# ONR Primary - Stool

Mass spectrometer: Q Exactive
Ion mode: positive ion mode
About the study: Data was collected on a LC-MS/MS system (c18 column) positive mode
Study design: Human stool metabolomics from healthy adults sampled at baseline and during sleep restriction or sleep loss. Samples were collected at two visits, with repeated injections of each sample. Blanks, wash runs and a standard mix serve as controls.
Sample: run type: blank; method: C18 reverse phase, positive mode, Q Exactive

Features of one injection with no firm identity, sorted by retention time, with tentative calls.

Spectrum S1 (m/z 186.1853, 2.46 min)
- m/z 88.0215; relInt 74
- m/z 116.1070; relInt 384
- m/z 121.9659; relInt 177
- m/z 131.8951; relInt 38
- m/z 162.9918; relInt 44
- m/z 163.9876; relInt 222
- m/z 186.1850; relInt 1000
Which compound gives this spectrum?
Ion C11H24NO+, likely [M+H]+ of C11H23NO; structure open.

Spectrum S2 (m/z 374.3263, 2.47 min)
- m/z 57.8919; relInt 45
- m/z 255.2317; relInt 1000; ion C16H31O2+
- m/z 256.2350; relInt 110
- m/z 364.0943; relInt 62
- m/z 374.3263; relInt 288; ion C21H44NO4+ (precursor)
Identity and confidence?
Ion formula probably C21H44NO4+.

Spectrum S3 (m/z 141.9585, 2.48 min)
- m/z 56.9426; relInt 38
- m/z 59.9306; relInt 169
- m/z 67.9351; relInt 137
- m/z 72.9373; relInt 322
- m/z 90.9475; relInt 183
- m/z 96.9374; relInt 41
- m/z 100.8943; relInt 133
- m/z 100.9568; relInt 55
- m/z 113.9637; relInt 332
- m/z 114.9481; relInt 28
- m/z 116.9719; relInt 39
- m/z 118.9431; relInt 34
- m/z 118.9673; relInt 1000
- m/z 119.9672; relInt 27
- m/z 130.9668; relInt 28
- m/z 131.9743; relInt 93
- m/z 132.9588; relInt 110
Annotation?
Likely inorganic or metal-containing ion.

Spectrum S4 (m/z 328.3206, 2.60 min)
- m/z 57.0703; relInt 85; ion C4H9+
- m/z 58.0656; relInt 212; ion C3H8N+
- m/z 71.0857; relInt 60; ion C5H11+
- m/z 85.1014; relInt 17; ion C6H13+
- m/z 95.0160; relInt 54
- m/z 100.0758; relInt 16; ion C5H10NO+
- m/z 104.0706; relInt 221; ion C4H10NO2+
- m/z 283.7040; relInt 14
- m/z 310.3101; relInt 65; ion C20H40NO+ (loss of H2O)
- m/z 328.3206; relInt 1000; ion C20H42NO2+ (precursor)
Identity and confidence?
[M+H]+ of C20H41NO2; a weak lead is carboxymethyl-hexadecyl-dimethylazanium, CCCCCCCCCCCCCCCC[N+](C)(C)CC(=O)[O-] or something close to it. Class: Carboxylic acids and derivatives.
Possible structures for C20H41NO2 [M+H]+ (probability): carboxymethyl-hexadecyl-dimethylazanium, CCCCCCCCCCCCCCCC[N+](C)(C)CC(=O)[O-] 0.47 | not listed 0.53

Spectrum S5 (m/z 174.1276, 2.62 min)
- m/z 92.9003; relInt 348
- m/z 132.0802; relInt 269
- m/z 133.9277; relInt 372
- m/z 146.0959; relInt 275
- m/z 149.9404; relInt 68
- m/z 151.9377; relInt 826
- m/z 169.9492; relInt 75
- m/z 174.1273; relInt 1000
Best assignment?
Ion formula probably C12H16N+.

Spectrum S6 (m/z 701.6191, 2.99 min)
- m/z 55.0156; relInt 51
- m/z 78.0260; relInt 59
- m/z 97.8624; relInt 56
- m/z 105.0699; relInt 596; ion C8H9+
- m/z 117.0699; relInt 487; ion C9H9+
- m/z 120.9421; relInt 58
- m/z 131.0853; relInt 504; ion C10H11+
- m/z 145.1012; relInt 281; ion C11H13+
- m/z 185.0759; relInt 59
- m/z 242.8055; relInt 71
- m/z 249.9802; relInt 74
- m/z 355.3022; relInt 110
- m/z 384.3261; relInt 1000; ion C26H42NO+
- m/z 385.3287; relInt 76
- m/z 401.3531; relInt 526; ion C26H45N2O+
- m/z 695.6705; relInt 71
Best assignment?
[M+H]+ of C44H80N2O4; a weak lead is CCCCCCC(O)CCCCCCCCCCC(=O)NCc1cccc(CNC(=O)CCCCCCCCCCC(O)CCCCCC)c1 or something close to it.
Possible structures for C44H80N2O4 [M+H]+ (probability): CCCCCCC(O)CCCCCCCCCCC(=O)NCc1cccc(CNC(=O)CCCCCCCCCCC(O)CCCCCC)c1 0.51 | not listed 0.49

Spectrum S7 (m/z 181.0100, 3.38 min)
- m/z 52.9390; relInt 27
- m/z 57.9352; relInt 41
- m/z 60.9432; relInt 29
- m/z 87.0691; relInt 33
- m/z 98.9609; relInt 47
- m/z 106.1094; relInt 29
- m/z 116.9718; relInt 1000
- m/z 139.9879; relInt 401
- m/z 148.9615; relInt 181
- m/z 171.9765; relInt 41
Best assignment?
Likely inorganic or metal-containing ion.

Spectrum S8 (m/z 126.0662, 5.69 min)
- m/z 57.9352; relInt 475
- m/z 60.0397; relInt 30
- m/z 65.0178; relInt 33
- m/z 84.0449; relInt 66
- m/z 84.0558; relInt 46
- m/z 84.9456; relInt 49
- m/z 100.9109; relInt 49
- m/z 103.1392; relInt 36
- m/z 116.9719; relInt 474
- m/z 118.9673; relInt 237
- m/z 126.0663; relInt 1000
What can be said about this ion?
Ion formula probably C5H8N3O+.

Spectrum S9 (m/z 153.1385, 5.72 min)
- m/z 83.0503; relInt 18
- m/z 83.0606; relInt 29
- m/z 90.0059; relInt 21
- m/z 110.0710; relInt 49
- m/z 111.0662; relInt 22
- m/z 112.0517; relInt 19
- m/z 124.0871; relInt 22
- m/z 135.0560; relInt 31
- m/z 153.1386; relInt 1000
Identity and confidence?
Ion formula probably C9H17N2+.

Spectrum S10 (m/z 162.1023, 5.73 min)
- m/z 50.9028; relInt 28
- m/z 50.9429; relInt 26
- m/z 93.0443; relInt 32; ion C5H5N2+ (loss of C4H7N)
- m/z 110.0712; relInt 75; ion C5H8N3+ (loss of C4H4)
- m/z 122.0832; relInt 240; ion C7H10N2+•
- m/z 159.1239; relInt 33
- m/z 162.1024; relInt 1000; ion C9H12N3+ (precursor)
What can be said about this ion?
Ion C9H12N3+, likely [M+H]+ of C9H11N3; structure open.

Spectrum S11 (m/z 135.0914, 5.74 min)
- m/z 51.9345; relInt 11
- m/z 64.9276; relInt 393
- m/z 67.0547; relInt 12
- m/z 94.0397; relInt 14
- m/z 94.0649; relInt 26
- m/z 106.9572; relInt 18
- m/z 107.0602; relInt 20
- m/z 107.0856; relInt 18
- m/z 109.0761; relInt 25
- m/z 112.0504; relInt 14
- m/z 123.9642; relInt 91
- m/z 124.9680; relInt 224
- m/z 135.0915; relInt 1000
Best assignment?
Ion formula probably C8H11N2+.

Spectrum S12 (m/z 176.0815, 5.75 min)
- m/z 110.0600; relInt 28; ion C6H8NO+ (loss of C3H2N2)
- m/z 118.8776; relInt 22
- m/z 124.0875; relInt 30
- m/z 126.9795; relInt 23
- m/z 133.0760; relInt 38; ion C8H9N2+ (loss of HNCO)
- m/z 134.0712; relInt 125; ion C7H8N3+ (loss of C2H2O)
- m/z 135.0552; relInt 41; ion C7H7N2O+ (loss of C2H3N)
- m/z 135.0654; relInt 24
- m/z 135.0917; relInt 49
- m/z 136.0997; relInt 35
- m/z 137.8692; relInt 23
- m/z 149.0820; relInt 36
- m/z 158.0715; relInt 55; ion C9H8N3+ (loss of H2O)
- m/z 176.0813; relInt 1000; ion C9H10N3O+ (precursor)
Best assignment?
Ion formula probably C9H10N3O+.

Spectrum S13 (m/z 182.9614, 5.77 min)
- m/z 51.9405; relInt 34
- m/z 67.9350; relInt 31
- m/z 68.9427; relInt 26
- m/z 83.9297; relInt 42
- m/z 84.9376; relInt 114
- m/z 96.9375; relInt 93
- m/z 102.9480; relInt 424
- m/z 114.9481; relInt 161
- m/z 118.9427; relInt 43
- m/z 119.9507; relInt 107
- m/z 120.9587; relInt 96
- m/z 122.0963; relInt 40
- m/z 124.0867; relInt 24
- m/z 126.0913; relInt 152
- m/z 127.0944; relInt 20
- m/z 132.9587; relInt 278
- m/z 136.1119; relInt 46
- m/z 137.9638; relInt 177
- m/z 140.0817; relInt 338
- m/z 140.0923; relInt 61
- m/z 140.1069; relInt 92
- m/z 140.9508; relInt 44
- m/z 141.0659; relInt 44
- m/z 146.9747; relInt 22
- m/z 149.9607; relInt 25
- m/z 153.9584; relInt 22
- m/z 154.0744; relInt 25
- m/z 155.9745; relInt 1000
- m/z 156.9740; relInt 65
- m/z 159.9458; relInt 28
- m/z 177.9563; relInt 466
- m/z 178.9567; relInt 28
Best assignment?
Likely inorganic or metal-containing ion.

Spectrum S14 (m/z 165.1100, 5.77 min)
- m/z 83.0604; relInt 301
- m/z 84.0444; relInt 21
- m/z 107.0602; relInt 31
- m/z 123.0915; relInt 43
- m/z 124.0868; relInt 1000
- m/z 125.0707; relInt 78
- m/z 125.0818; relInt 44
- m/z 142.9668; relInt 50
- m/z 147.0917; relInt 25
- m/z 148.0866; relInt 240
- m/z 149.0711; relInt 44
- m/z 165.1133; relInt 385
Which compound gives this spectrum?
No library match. Formula: undetermined.

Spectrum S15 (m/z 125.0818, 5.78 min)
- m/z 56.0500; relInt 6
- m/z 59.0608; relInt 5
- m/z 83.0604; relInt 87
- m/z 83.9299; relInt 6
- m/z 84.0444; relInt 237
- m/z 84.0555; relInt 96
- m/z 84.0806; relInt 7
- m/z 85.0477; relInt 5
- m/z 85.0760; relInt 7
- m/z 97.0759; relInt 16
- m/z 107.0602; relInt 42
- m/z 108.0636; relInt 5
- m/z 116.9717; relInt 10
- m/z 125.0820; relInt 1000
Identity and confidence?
Ion formula probably C5H9N4+.
